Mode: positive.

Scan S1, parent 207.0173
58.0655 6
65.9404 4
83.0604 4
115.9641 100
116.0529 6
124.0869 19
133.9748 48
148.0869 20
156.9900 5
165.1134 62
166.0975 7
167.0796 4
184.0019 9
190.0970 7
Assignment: Small ions: 58.0655 C3H8N+. Formula: undetermined. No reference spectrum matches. RT = 9.4 min

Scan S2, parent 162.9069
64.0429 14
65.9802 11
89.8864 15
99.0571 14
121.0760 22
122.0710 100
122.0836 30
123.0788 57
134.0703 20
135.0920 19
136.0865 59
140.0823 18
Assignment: Formula: undetermined. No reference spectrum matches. RT = 9.4 min

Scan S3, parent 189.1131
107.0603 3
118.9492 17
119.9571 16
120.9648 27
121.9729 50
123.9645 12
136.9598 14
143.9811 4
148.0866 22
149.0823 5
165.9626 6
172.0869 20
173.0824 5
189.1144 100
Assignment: Likely inorganic or metal-containing ion. RT = 9.2 min

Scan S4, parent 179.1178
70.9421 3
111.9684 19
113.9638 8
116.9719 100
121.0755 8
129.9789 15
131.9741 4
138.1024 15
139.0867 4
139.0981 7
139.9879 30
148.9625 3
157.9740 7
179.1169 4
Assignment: Small ions: 138.1024 C7H12N3+, 121.0755 C7H9N2+. Formula: undetermined. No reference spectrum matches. RT = 9.4 min

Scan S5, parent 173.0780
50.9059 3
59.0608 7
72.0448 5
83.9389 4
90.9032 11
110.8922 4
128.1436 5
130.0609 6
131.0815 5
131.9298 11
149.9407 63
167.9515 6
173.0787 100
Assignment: Ion formula probably C6H14NaO4+. RT = 9.3 min

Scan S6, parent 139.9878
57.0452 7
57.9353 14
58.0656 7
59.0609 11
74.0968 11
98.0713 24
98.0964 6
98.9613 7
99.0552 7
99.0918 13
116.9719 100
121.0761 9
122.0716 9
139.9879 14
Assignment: Reads as nickel adduct ion (NiC4H6N2+). RT = 9.4 min

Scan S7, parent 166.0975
59.0608 8 C2H7N2+
83.0605 24 C4H7N2+ loss of C4H5NO
84.0446 5 C4H6NO+ loss of C4H6N2
107.0604 10 C6H7N2+ loss of C2H5NO
123.0916 3
124.0870 100 C6H10N3+ loss of C2H2O
125.0711 8 C6H9N2O+ loss of C2H3N
125.0821 47
148.0867 17 C8H10N3+ loss of H2O
149.0706 5 C8H9N2O+ loss of NH3
149.0822 9
166.0974 61 precursor
Assignment: Ion C8H12N3O+, likely [M+H]+ of C8H11N3O; structure open. RT = 9.4 min.
Ranked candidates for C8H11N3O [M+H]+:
N-(2,5-dimethylpyrimidin-4-yl)acetamide, CC(=O)Nc1nc(C)ncc1C (in silico), p=9%
CC(=O)Nc1cnc(C)nc1C (in silico), p=4%
CC(=O)Nc1nc(C)cnc1C (in silico), p=4%
other, p=83%

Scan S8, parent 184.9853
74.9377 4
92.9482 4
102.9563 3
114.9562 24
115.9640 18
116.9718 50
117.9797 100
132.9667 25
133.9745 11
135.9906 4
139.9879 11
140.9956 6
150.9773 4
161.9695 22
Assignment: Likely inorganic or metal-containing ion. RT = 9.2 min

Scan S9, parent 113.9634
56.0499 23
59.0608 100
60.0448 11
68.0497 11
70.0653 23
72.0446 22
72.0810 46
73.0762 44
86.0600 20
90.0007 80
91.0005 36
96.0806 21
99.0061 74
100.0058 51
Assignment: Reads as iron adduct ion (FeC2H4NO+). A better scan would help confirm this. RT = 9.2 min

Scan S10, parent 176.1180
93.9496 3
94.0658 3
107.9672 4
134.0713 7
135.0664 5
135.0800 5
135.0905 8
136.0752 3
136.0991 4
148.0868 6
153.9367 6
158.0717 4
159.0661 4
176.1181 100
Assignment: Ion formula probably C10H14N3+. RT = 9.3 min

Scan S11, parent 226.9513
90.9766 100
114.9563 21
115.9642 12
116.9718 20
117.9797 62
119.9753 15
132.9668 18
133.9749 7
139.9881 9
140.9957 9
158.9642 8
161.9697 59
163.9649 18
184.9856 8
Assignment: Likely inorganic or metal-containing ion. RT = 9.2 min

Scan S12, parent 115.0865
56.0500 26 C3H6N+ loss of C2H5NO
57.0340 2
59.0609 54 C2H7N2+ loss of C3H4O
60.0449 16 C2H6NO+ loss of C3H5N
70.0655 19 C4H8N+ loss of CH3NO
72.0812 6 C4H10N+ loss of HNCO
73.0763 100 C3H9N2+ loss of C2H2O
74.0603 17 C3H8NO+ loss of C2H3N
74.0967 9
115.0867 14 precursor
Assignment: Ion C5H11N2O+, likely [M+H]+ of C5H10N2O; structure open. RT = 9.4 min.
Ranked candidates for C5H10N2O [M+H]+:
N-(1-aminopropylidene)acetamide, CCC(N)=NC(C)=O, p=8%
N-ethanimidoyl-N-methylacetamide, CC(=N)N(C)C(C)=O, p=5%
other, p=87%

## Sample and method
Organism: Rattus norvegicus
Instrument: maXis
Preparation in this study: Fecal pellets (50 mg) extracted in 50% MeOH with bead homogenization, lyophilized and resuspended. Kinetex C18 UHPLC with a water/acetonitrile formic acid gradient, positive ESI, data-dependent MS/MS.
Material: feces
Method: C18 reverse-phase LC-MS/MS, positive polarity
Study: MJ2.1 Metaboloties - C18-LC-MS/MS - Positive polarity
